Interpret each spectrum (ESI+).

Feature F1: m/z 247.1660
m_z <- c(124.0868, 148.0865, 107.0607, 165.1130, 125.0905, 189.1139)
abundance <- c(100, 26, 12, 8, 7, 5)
assignment <- c("C6H10N3+", "C8H10N3+", "C6H7N2+", "C8H13N4+", NA, "C10H13N4+")
Best ion formula, uncertain: C12H19N6+. Eluted at 12.2 min.

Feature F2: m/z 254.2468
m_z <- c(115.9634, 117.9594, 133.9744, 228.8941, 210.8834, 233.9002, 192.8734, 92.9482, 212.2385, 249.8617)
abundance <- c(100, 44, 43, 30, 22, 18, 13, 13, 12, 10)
Likely inorganic or metal-containing ion. Eluted at 12.2 min.

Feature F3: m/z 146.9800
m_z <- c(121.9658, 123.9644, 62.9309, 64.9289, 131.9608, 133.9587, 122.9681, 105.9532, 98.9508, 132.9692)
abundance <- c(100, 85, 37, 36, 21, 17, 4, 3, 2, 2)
Likely inorganic or metal-containing ion. Eluted at 12.1 min.

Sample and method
Species: Mus musculus
Acquired on: impact
Method: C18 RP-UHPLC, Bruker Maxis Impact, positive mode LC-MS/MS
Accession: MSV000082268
